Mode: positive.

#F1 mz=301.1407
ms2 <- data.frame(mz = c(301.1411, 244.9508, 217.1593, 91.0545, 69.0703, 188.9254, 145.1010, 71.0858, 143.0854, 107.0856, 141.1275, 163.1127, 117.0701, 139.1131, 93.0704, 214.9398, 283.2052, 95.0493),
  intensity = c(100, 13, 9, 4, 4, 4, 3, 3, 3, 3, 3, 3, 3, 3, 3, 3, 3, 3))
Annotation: Tentative composition C16H22NaO4+. Estimated probability 0.54. Elutes at 404 s.
Fragment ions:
- 69.0703 C5H9+
- 71.0858 C5H11+
- 91.0545 C7H7+
- 93.0704 C7H9+
- 95.0493 C6H7O+
- 107.0856 C8H11+
- 117.0701 C9H9+
- 141.1275 C9H17O+
- 143.0854 C11H11+
- 145.1010 C11H13+
- 163.1127 C11H15O+
- 217.1593 C15H21O+ (loss of CHNaO3)
- 301.1411 C16H22NaO4+ precursor

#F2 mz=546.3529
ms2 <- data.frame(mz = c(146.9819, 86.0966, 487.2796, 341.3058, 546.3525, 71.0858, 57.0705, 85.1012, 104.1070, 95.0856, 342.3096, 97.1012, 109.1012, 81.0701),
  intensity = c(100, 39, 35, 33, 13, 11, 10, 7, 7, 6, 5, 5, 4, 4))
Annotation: Likely formula C26H54NO7P ([M+Na]+, ion C26H54NNaO7P+). Estimated probability 1.00. Elutes at 404 s.
Fragment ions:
- 57.0705 C4H9+
- 71.0858 C5H11+
- 81.0701 C6H9+
- 85.1012 C6H13+
- 86.0966 C5H12N+
- 95.0856 C7H11+
- 97.1012 C7H13+
- 104.1070 C5H14NO+
- 109.1012 C8H13+
- 146.9819 C2H5NaO4P+
- 341.3058 C21H41O3+
- 487.2796 C23H45NaO7P+ (loss of C3H9N)
- 546.3525 C26H54NNaO7P+ precursor

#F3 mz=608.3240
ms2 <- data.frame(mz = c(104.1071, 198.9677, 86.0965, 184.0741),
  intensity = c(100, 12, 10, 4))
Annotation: Small ions: 104.1071 C5H14NO+, 86.0965 C5H12N+. Formula: undetermined. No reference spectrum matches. Elutes at 411 s.

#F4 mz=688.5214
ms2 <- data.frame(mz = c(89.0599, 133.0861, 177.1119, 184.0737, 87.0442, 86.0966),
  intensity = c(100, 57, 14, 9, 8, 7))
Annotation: Likely formula C34H70O12 ([M+NH4]+, ion C34H74NO12+). Estimated probability 0.86. Elutes at 414 s.
Possible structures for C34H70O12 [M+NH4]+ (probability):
- CCCCCCCCCCCCOCCOCCOCCOCCOCCOCCOCCOCCOCCOCCOCCO 0.36
- CCCCCCCCCCC(C)OCCOCCOCCOCCOCCOCCOCCOCCOCCOCCOCCO (in silico) 0.04
- other 0.60
Fragment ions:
- 87.0442 C4H7O2+
- 89.0599 C4H9O2+
- 133.0861 C6H13O3+
- 177.1119 C8H17O4+

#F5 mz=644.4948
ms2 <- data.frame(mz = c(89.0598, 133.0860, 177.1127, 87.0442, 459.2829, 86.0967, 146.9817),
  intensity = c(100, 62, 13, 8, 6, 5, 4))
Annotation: Likely formula C32H66O11 ([M+NH4]+, ion C32H70NO11+). Estimated probability 0.89. Elutes at 415 s.
Possible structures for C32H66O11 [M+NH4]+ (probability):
- CCCCCCCCCCCCOCCOCCOCCOCCOCCOCCOCCOCCOCCOCCO 0.37
- CC(C)CC(C)CC(CC(C)C)OCCOCCOCCOCCOCCOCCOCCOCCOCCOCCO 0.06
- CCCCCCCCCCC(C)OCCOCCOCCOCCOCCOCCOCCOCCOCCOCCO (in silico) 0.04
- other 0.53
Fragment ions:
- 87.0442 C4H7O2+
- 89.0598 C4H9O2+
- 133.0860 C6H13O3+
- 177.1127 C8H17O4+

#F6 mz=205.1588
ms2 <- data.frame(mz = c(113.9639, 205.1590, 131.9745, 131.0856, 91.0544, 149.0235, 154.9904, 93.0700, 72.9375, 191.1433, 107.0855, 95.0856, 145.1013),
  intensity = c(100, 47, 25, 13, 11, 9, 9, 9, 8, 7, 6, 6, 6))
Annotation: Composition C14H21O+; not identified further. Some main peaks are unassigned, so the spectrum may be mixed. Elutes at 409 s.

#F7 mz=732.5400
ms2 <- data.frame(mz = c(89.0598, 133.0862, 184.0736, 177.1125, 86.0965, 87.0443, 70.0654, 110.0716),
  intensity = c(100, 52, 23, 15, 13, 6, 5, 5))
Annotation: Small ions: 133.0862 C6H13O3+, 89.0598 C4H9O2+, 87.0443 C4H7O2+, 86.0965 C5H12N+, 70.0654 C4H8N+. Formula: undetermined. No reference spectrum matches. Elutes at 413 s.

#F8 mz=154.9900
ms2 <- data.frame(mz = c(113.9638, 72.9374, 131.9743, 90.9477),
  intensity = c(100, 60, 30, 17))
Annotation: Reads as inorganic or metal-containing ion. Estimated probability 0.80. Elutes at 413 s.

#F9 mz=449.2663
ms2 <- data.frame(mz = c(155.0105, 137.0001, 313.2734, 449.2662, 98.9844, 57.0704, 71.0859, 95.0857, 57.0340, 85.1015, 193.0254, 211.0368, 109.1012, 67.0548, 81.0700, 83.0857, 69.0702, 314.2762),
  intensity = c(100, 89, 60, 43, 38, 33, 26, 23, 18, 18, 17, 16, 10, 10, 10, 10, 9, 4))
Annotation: Tentative composition C22H42O7P+. This ion alone may not settle the call. Estimated probability 0.63. Elutes at 420 s.
Fragment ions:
- 57.0340 C3H5O+
- 57.0704 C4H9+
- 67.0548 C5H7+
- 69.0702 C5H9+
- 71.0859 C5H11+
- 81.0700 C6H9+
- 83.0857 C6H11+
- 85.1015 C6H13+
- 95.0857 C7H11+
- 98.9844 H4O4P+
- 109.1012 C8H13+
- 137.0001 C3H6O4P+
- 155.0105 C3H8O5P+
- 193.0254 C6H10O5P+
- 211.0368 C6H12O6P+
- 313.2734 C19H37O3+
- 449.2662 C22H42O7P+ precursor

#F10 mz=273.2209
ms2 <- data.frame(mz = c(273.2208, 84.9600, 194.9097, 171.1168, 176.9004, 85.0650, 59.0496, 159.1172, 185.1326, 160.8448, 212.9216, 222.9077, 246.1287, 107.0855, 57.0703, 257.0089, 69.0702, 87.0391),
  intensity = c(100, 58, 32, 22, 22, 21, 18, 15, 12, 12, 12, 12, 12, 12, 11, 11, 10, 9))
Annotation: Tentative composition C19H29O+. This scan alone may not settle the call. Elutes at 414 s.

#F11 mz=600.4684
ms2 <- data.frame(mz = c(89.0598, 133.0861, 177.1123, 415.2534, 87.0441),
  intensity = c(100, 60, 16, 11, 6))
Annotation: Likely Polidocanol, CCCCCCCCCCCCOCCOCCOCCOCCOCCOCCOCCOCCOCCO or a close isomer (C30H62O10, [M+NH4]+). Class: Organooxygen compounds. Estimated probability 0.86. Elutes at 416 s.
Possible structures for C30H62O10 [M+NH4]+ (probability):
- Polidocanol, CCCCCCCCCCCCOCCOCCOCCOCCOCCOCCOCCOCCOCCO 0.86
- other 0.14
Fragment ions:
- 87.0441 C4H7O2+
- 89.0598 C4H9O2+
- 133.0861 C6H13O3+
- 177.1123 C8H17O4+
- 415.2534 C18H39O10+

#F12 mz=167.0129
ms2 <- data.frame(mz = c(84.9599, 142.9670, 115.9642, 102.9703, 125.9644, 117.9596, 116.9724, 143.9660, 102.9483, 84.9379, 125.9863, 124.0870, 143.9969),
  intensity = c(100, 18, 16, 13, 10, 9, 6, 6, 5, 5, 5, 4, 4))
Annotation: Reads as inorganic or metal-containing ion. Estimated probability 0.80. Elutes at 409 s.

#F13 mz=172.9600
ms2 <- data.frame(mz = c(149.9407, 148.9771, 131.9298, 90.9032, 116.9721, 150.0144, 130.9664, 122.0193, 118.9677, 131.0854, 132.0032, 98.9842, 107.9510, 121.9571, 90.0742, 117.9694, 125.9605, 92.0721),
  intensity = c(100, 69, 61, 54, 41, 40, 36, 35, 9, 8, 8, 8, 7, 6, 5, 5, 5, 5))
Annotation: Reads as inorganic or metal-containing ion. Estimated probability 0.80. Elutes at 413 s.

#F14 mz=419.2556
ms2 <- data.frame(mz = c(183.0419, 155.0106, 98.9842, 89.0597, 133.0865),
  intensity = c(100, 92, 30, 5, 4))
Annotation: Formula candidates: C21H40O6P+ (score 0.66, explains 95%); C26H36NaO3+ (score 0.12, explains 95%). If right, neutral C21H39O6P, [M+H]+. Under C21H40O6P+: peaks explained: 183.0419 C5H12O5P+, 155.0106 C3H8O5P+, 98.9842 H4O4P+. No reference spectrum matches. Elutes at 410 s.

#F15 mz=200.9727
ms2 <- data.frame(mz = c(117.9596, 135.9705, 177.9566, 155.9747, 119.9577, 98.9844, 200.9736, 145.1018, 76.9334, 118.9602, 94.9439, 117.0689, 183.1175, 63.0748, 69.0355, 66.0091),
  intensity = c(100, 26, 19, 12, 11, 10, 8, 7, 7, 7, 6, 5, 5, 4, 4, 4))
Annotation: Reads as inorganic or metal-containing ion. Estimated probability 0.80. Elutes at 420 s.

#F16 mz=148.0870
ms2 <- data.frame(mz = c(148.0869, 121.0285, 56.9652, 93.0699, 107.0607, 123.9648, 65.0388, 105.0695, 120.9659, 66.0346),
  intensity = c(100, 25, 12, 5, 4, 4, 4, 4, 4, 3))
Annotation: Tentative composition C8H10N3+. Elutes at 412 s.

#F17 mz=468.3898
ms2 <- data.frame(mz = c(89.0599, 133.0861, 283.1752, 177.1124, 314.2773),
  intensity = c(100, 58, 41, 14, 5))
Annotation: Likely formula C24H50O7 ([M+NH4]+, ion C24H54NO7+). Class: Organooxygen compounds. Estimated probability 0.89. Elutes at 418 s.
Possible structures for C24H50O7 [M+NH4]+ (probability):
- Hexaethylene glycol monododecyl ether, CCCCCCCCCCCCOCCOCCOCCOCCOCCOCCO 0.15
- CCCCCCCCCCC(C)OCCOCCOCCOCCOCCOCCO (in silico) 0.05
- CCCCCCCC(CCCC)OCCOCCOCCOCCOCCOCCO 0.04
- other 0.76
Fragment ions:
- 283.1752 C12H27O7+

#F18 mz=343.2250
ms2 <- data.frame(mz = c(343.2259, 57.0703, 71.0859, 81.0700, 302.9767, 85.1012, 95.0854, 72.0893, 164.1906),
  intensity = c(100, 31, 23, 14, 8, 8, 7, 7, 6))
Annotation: Tentative composition C20H32NaO3+. Estimated probability 0.66. Elutes at 409 s.
Possible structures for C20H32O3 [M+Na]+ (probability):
- 11-methyldodecyl 4-hydroxybenzoate, CC(C)CCCCCCCCCCOC(=O)c1ccc(O)cc1 0.16
- tridecyl 4-hydroxybenzoate, CCCCCCCCCCCCCOC(=O)c1ccc(O)cc1 0.04
- (2-hydroxyphenyl) tetradecanoate, CCCCCCCCCCCCCC(=O)Oc1ccccc1O 0.03
- other 0.77
Fragment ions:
- 57.0703 C4H9+
- 71.0859 C5H11+
- 81.0700 C6H9+
- 85.1012 C6H13+
- 95.0854 C7H11+
- 343.2259 C20H32NaO3+ precursor

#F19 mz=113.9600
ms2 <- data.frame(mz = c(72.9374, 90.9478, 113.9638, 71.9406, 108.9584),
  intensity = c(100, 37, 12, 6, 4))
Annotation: Reads as inorganic or metal-containing ion. Estimated probability 0.80. Elutes at 410 s.

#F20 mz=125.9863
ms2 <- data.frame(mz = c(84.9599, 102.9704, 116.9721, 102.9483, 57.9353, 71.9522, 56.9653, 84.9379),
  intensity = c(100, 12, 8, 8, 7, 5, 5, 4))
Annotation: Reads as inorganic or metal-containing ion. Estimated probability 0.80. Elutes at 416 s.

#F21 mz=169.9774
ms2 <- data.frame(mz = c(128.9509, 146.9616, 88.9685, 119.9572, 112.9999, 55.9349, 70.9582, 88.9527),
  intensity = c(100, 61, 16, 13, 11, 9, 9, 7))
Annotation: Reads as inorganic or metal-containing ion. Estimated probability 0.80. Elutes at 409 s.

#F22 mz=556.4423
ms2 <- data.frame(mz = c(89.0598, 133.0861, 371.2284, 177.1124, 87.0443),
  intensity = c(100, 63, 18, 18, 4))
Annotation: Likely Octaethylene glycol monododecyl ether, CCCCCCCCCCCCOCCOCCOCCOCCOCCOCCOCCOCCO or a close isomer (C28H58O9, [M+NH4]+). Estimated probability 0.73. Elutes at 418 s.
Possible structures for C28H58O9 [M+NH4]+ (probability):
- Octaethylene glycol monododecyl ether, CCCCCCCCCCCCOCCOCCOCCOCCOCCOCCOCCOCCO 0.73
- other 0.27
Fragment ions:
- 87.0443 C4H7O2+
- 89.0598 C4H9O2+
- 133.0861 C6H13O3+
- 177.1124 C8H17O4+
- 371.2284 C16H35O9+

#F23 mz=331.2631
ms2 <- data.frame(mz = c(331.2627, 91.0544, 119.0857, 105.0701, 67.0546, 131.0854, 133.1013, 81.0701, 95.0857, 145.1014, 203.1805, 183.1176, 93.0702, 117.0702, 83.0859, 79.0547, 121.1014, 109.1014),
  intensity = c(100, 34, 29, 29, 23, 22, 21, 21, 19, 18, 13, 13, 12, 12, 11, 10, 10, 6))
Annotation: Likely formula C22H34O2 ([M+H]+, ion C22H35O2+). Estimated probability 0.80. Elutes at 405 s.
Fragment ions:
- 67.0546 C5H7+
- 79.0547 C6H7+
- 81.0701 C6H9+
- 83.0859 C6H11+
- 91.0544 C7H7+
- 93.0702 C7H9+
- 95.0857 C7H11+
- 105.0701 C8H9+
- 109.1014 C8H13+
- 117.0702 C9H9+
- 119.0857 C9H11+
- 121.1014 C9H13+
- 131.0854 C10H11+
- 133.1013 C10H13+
- 145.1014 C11H13+
- 203.1805 C15H23+
- 331.2627 C22H35O2+ precursor

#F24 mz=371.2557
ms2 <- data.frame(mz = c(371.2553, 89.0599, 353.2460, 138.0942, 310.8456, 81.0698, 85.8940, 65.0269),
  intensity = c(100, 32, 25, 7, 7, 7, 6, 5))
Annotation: Tentative composition C22H36NaO3+. Estimated probability 0.77. Elutes at 419 s.
Fragment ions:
- 81.0698 C6H9+
- 353.2460 C22H34NaO2+ (loss of H2O)
- 371.2553 C22H36NaO3+ precursor

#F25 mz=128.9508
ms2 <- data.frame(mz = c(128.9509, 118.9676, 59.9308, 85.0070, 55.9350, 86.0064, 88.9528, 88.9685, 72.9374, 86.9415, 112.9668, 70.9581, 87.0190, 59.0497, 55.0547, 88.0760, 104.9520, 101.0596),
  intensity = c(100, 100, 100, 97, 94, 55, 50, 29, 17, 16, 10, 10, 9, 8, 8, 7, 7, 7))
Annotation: Reads as inorganic or metal-containing ion. Estimated probability 0.80. Elutes at 408 s.

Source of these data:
Source: Mus musculus
MS platform: Q Exactive
Preparation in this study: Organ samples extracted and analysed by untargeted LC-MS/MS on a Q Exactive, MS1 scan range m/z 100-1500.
Sex: female
Title: ABX 3D Mouse Plates 22-28
